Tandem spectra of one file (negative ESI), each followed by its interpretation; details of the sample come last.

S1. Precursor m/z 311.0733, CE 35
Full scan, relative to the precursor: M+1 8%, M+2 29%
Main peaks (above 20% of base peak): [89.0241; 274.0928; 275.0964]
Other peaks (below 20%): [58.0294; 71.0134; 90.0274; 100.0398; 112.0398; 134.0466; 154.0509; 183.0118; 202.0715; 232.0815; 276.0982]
Ion C11H17ClNO7-, likely [M+Cl]- of C11H17NO7; structure open. What was isolated is the M+1 isotope of that ion. Confidence 0.84. Eluted at 2.9 min.

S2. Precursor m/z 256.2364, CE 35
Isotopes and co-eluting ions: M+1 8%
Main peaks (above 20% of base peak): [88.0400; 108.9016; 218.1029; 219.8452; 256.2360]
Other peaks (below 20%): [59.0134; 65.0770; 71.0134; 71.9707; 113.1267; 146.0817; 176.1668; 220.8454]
Composition C16H31O2-; not identified further. What was isolated is the M+1 isotope of that ion. Eluted at 2.9 min.

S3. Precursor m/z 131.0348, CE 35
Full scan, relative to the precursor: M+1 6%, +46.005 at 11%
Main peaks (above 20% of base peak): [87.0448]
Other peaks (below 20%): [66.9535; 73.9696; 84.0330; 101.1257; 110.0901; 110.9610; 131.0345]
Tentative composition C5H7O4-. Confidence 0.62. Eluted at 2.9 min.

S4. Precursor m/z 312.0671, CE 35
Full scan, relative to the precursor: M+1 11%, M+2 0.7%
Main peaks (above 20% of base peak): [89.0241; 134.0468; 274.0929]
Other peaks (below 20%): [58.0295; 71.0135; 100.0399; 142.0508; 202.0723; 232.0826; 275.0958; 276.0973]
Ion C11H17ClNO7-, likely [M+Cl]- of C11H17NO7; structure open. What was isolated is the M+2 isotope of that ion. Confidence 0.84. Eluted at 2.9 min.

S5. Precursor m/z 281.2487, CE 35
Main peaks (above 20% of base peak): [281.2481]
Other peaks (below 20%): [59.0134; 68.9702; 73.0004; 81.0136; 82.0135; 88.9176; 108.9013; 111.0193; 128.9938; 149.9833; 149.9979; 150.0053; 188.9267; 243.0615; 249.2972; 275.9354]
Tentative composition C18H33O2-. The spectrum may be mixed. Eluted at 2.8 min.

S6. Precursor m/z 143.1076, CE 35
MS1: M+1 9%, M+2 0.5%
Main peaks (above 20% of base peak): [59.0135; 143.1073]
Ion C8H15O2-, likely [M-H]- of C8H16O2; structure open. This scan alone may not settle the call. Confidence 0.74. Eluted at 2.9 min.
Candidates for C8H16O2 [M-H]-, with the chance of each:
Hexyl acetate, CCCCCCOC(C)=O 0.22
something else 0.78

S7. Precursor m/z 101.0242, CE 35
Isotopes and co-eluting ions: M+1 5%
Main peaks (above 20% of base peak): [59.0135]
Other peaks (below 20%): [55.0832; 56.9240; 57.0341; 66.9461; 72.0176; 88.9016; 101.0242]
Tentative composition C4H5O3-. Confidence 0.88. Eluted at 2.9 min.

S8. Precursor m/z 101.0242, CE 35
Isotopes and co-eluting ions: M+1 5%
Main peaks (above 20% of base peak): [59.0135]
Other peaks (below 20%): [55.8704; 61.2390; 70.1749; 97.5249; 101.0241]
Composition C4H5O3-; not identified further. This scan alone may not settle the call. Confidence 0.93. Eluted at 2.8 min.

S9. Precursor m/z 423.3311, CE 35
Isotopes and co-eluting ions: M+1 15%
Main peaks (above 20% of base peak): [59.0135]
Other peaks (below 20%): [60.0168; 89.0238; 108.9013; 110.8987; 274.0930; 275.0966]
Tentative composition C25H44NO4-. What was isolated is the M+1 isotope of that ion. Confidence 0.84. Eluted at 2.9 min.

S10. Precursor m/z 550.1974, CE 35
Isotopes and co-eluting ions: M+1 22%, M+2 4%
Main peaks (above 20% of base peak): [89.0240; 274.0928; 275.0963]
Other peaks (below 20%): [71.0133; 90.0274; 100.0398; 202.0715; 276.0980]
Tentative composition C22H33N2O14-. What was isolated is the M+1 isotope of that ion. Confidence 0.90. Eluted at 2.9 min.

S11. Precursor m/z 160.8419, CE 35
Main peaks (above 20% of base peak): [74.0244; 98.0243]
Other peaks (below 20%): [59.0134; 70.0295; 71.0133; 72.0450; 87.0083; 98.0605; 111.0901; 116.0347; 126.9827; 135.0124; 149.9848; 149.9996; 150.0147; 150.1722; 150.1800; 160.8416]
Unknown. Eluted at 2.9 min.

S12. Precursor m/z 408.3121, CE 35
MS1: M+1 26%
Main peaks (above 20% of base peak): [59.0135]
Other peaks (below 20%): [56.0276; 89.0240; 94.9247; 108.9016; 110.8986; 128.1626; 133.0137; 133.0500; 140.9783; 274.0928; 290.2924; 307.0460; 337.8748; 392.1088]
Tentative composition C24H42NO4-. This scan alone may not settle the call. Confidence 0.78. Eluted at 2.8 min.

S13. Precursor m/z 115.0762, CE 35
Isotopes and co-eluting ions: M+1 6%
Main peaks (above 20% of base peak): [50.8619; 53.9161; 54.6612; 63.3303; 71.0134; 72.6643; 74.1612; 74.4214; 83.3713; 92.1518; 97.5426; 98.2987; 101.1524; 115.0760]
Composition C6H11O2-; not identified further. This scan alone may not settle the call. Much of the strong signal is not assigned to this ion. Eluted at 2.9 min.

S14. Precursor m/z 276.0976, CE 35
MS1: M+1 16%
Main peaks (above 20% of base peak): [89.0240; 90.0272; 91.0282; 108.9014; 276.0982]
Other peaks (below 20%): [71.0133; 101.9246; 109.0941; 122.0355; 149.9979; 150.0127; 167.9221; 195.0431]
Not annotated. Eluted at 2.9 min.

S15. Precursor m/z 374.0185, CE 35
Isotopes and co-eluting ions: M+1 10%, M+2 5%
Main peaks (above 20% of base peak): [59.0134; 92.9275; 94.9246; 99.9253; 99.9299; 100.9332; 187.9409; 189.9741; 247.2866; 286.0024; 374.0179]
Reads as inorganic or metal-containing ion. Confidence 0.80. Eluted at 2.9 min.

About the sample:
Organism or sample type: Vibrio cholerae
Instrument: Thermo Fusion Orbitrap
Sample metadata: method: hilic neg; material: bacterial cells; strain: N16961 background
Project: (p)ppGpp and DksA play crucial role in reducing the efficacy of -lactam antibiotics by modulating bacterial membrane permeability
